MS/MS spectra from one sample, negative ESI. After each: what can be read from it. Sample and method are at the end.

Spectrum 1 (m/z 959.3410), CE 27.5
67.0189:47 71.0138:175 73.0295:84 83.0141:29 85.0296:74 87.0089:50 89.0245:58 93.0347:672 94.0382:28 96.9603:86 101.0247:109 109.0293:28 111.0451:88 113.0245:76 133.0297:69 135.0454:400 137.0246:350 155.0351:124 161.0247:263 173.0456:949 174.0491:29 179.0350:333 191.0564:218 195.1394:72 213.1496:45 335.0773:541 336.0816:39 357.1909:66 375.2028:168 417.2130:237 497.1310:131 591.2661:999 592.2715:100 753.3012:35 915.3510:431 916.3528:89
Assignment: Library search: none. No formula scored well. Neutral losses: CO2 to 915.3510. Fragments with one fitting formula: 155.0351 C7H7O4-, 113.0245 C5H5O3-, 111.0451 C6H7O2-, 101.0247 C4H5O3-, 93.0347 C6H5O-, 89.0245 C3H5O3-, 85.0296 C4H5O2-, 73.0295 C3H5O2-, 71.0138 C3H3O2-.

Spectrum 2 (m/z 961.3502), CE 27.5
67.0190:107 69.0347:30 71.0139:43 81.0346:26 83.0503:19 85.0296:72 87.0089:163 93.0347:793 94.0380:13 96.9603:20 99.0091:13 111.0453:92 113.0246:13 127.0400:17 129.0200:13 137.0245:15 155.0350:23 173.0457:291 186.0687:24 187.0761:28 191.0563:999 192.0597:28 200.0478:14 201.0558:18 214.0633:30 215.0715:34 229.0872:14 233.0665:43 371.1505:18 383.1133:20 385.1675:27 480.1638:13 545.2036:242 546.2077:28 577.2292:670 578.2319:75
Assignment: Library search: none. No formula scored well. Fragments with one fitting formula: 111.0453 C6H7O2-, 93.0347 C6H5O-, 87.0089 C3H3O3-, 85.0296 C4H5O2-, 67.0190 C4H3O-.

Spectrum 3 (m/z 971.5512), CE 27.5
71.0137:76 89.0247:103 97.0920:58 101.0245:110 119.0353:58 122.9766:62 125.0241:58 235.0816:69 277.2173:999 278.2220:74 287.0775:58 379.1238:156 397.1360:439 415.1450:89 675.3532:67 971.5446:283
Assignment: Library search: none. No formula scored well. Fragments with one fitting formula: 119.0353 C4H7O4-, 101.0245 C4H5O3-, 89.0247 C3H5O3-, 71.0137 C3H3O2-.

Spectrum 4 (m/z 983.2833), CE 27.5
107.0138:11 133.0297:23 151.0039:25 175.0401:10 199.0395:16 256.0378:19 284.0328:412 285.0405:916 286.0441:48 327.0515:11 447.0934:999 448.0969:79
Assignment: Tentative composition C47H51O23-.
Peaks:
- 284.0328 = C15H8O6-•
- 285.0405 = C15H9O6-
- 447.0934 = C21H19O11-

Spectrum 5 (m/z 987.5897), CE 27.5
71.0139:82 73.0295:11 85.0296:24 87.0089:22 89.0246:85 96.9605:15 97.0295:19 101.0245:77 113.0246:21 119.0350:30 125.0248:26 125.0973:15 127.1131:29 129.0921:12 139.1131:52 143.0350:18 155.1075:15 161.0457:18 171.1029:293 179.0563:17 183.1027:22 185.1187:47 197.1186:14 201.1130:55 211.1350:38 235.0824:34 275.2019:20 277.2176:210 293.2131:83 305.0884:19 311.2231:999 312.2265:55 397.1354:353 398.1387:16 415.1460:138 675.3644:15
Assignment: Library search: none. No formula scored well. Fragments with one fitting formula: 171.1029 C9H15O3-, 139.1131 C9H15O-, 101.0245 C4H5O3-, 89.0246 C3H5O3-, 71.0139 C3H3O2-.

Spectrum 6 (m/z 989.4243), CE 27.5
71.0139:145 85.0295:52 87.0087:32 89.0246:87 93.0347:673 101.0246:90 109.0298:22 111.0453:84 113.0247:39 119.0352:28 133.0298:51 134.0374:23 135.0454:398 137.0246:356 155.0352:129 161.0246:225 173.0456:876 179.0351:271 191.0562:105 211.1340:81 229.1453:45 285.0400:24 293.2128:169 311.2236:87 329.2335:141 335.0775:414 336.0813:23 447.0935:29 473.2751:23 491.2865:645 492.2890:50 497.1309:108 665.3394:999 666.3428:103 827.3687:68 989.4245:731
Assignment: Likely formula C46H70O23 ([M-H]-, ion C46H69O23-).
Peaks:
- 71.0139 = C3H3O2-
- 85.0295 = C4H5O2-
- 89.0246 = C3H5O3-
- 93.0347 = C6H5O-
- 101.0246 = C4H5O3-
- 111.0453 = C6H7O2-
- 133.0298 = C8H5O2-
- 135.0454 = C8H7O2-
- 137.0246 = C7H5O3-
- 155.0352 = C7H7O4-
- 161.0246 = C9H5O3-
- 173.0456 = C7H9O5-
- 179.0351 = C9H7O4-
- 191.0562 = C7H11O6-
- 211.1340 = C12H19O3-
- 229.1453 = C12H21O4-
- 293.2128 = C18H29O3-
- 311.2236 = C18H31O4-
- 329.2335 = C18H33O5-
- 335.0775 = C16H15O8-
- 491.2865 = C24H43O10-
- 497.1309 = C22H25O13-
- 665.3394 = C31H53O15-
- 989.4245 = C46H69O23- (precursor)

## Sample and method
Species named by the depositors: Juncus setchuensis
Instrument: Q Exactive
Title: Reference metabolome of Juncus setchuensis, several tissues, redundant spectra removed
